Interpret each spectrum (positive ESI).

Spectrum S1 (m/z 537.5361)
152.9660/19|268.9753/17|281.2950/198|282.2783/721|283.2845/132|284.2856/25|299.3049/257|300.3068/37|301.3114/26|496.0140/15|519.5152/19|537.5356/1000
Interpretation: [M+H]+ of C34H68N2O2; a weak lead is N-[2-(hexadecanoylamino)ethyl]hexadecanamide, CCCCCCCCCCCCCCCC(=O)NCCNC(=O)CCCCCCCCCCCCCCC or something close to it. Likely class: Fatty Acyls. Estimated probability 0.66. Retention time: 14.3 min.
Peak formulas, by exact mass: 281.2950 = C18H37N2+ | 282.2783 = C18H36NO+ | 299.3049 = C18H39N2O+ | 537.5356 = precursor
Chance of each structure for C34H68N2O2 [M+H]+: N-[2-(hexadecanoylamino)ethyl]hexadecanamide, CCCCCCCCCCCCCCCC(=O)NCCNC(=O)CCCCCCCCCCCCCCC 0.66 | none of these 0.34

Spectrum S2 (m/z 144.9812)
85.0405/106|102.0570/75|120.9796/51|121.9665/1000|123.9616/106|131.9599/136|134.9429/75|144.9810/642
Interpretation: Likely inorganic or metal-containing ion. Estimated probability 0.80. Retention time: 11.5 min.

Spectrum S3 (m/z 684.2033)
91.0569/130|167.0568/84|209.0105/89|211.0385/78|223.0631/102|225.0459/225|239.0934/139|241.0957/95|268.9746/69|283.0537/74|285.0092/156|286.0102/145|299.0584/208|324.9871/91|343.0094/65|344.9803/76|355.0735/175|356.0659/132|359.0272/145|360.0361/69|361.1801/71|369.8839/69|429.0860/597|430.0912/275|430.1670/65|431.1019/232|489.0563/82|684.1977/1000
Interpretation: Likely siloxane background ion. This scan alone may not settle the call. Estimated probability 0.93. Retention time: 13.6 min.

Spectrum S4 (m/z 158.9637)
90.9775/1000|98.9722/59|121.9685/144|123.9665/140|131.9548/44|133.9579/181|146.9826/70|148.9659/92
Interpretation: Likely inorganic or metal-containing ion. This scan alone may not settle the call. Estimated probability 0.78. Retention time: 14.5 min.

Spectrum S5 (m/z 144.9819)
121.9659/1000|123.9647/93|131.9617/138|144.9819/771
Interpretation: Likely inorganic or metal-containing ion. Estimated probability 0.80. Retention time: 14.6 min.

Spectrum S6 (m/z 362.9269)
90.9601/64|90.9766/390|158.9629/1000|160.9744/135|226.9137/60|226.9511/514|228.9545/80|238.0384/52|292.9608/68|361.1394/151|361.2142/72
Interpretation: Likely inorganic or metal-containing ion. Estimated probability 0.80. Retention time: 14.6 min.

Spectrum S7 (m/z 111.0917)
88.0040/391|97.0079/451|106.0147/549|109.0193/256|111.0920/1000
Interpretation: Tentative composition C6H11N2+. Retention time: 14.6 min.

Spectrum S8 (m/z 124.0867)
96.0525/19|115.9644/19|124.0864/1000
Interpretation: Tentative composition C6H10N3+. This scan alone may not settle the call. Retention time: 12.3 min.

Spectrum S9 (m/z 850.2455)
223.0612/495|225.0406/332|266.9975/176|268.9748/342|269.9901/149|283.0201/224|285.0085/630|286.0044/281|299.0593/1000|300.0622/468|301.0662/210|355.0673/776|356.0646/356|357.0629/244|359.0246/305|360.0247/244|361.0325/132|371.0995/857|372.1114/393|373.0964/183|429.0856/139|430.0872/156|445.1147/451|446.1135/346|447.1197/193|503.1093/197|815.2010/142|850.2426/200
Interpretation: Likely siloxane background ion. This scan alone may not settle the call. Estimated probability 0.93. Retention time: 13.4 min.

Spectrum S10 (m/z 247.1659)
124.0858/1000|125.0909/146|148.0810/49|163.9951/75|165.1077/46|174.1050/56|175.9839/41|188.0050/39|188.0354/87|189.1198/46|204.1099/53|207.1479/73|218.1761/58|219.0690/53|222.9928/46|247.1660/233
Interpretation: Ion formula C12H19N6+; adduct and structure open. This scan alone may not settle the call. Estimated probability 0.97. Retention time: 14.6 min.
Peak formulas, by exact mass: 124.0858 = C6H10N3+ (C6H9N3 lost) | 247.1660 = precursor

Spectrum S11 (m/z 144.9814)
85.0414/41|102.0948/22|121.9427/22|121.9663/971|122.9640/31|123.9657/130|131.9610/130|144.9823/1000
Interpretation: Likely inorganic or metal-containing ion. Estimated probability 0.80. Retention time: 12.2 min.

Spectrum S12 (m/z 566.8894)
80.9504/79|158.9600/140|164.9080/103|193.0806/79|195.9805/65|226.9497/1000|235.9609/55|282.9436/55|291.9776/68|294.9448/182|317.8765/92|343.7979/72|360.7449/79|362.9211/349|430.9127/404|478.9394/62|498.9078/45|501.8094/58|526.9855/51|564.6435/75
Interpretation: Likely inorganic or metal-containing ion. Estimated probability 0.80. Retention time: 14.6 min.

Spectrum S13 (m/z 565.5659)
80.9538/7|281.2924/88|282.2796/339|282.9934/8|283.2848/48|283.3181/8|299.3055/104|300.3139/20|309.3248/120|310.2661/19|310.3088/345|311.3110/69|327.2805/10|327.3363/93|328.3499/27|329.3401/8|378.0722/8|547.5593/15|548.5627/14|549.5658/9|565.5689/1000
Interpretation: [M+H]+ of C36H72N2O2; probably N-[2-(hexadecanoylamino)ethyl]octadecanamide, CCCCCCCCCCCCCCCCCC(=O)NCCNC(=O)CCCCCCCCCCCCCCC or a near isomer. Likely class: Fatty Acyls. Estimated probability 0.73. Retention time: 13.2 min.
Peak formulas, by exact mass: 281.2924 = C18H37N2+ | 282.2796 = C18H36NO+ | 299.3055 = C18H39N2O+ | 309.3248 = C20H41N2+ | 310.3088 = C20H40NO+ | 327.3363 = C20H43N2O+ | 547.5593 = C36H71N2O+ (H2O lost) | 565.5689 = precursor
Chance of each structure for C36H72N2O2 [M+H]+: N-[2-(hexadecanoylamino)ethyl]octadecanamide, CCCCCCCCCCCCCCCCCC(=O)NCCNC(=O)CCCCCCCCCCCCCCC 0.73 | none of these 0.27

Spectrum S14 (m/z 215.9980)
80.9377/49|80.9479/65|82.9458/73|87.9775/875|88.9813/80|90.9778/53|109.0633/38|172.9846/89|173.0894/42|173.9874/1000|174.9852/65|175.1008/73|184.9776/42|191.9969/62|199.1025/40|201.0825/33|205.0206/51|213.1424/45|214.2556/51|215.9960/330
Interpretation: Likely inorganic or metal-containing ion. This scan alone may not settle the call. Estimated probability 0.77. Retention time: 14.3 min.

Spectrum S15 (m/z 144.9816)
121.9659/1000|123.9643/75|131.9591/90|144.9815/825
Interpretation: Likely inorganic or metal-containing ion. Estimated probability 0.80. Retention time: 13.1 min.

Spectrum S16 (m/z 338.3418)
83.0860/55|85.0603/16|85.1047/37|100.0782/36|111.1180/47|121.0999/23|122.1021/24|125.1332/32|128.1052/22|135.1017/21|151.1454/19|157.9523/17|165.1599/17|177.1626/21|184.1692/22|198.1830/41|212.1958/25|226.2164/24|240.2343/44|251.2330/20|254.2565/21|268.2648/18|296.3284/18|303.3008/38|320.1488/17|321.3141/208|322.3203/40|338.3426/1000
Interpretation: Likely the lipid FA 22:1 amide (C22H43NO, [M+H]+). Estimated probability 0.71. Retention time: 11.4 min.
Peak formulas, by exact mass: 83.0860 = C6H11+ | 121.0999 = C9H13+ | 125.1332 = C9H17+ | 128.1052 = C7H14NO+ | 177.1626 = C13H21+ (C9H23NO lost) | 184.1692 = C11H22NO+ (C11H22 lost) | 198.1830 = C12H24NO+ (C10H20 lost) | 226.2164 = C14H28NO+ (C8H16 lost) | 268.2648 = C17H34NO+ (C5H10 lost) | 296.3284 = C20H42N+ (C2H2O lost) | 303.3008 = C22H39+ (H2O + NH3 lost) | 321.3141 = C22H41O+ (NH3 lost) | 338.3426 = precursor

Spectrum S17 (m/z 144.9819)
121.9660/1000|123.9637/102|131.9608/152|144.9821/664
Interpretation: Likely inorganic or metal-containing ion. Estimated probability 0.80. Retention time: 13.9 min.

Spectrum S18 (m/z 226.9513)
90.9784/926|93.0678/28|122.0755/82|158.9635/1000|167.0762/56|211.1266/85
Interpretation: Probably not a sample metabolite as such: salt cluster ion, C3H3O6Na4+. Estimated probability 0.97. Retention time: 14.6 min.

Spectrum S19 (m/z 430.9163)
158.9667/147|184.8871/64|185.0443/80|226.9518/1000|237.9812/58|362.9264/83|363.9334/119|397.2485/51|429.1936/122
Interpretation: Likely inorganic or metal-containing ion. Estimated probability 0.80. Retention time: 14.5 min.

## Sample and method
Source: Citrus sinensis
Mass spectrometer: maXis 4G
Run details: extract: ethanol (100%); material: leaf
Study: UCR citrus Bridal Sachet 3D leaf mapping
Keywords: citrus, orange, HLB, greening, leaf
Accession: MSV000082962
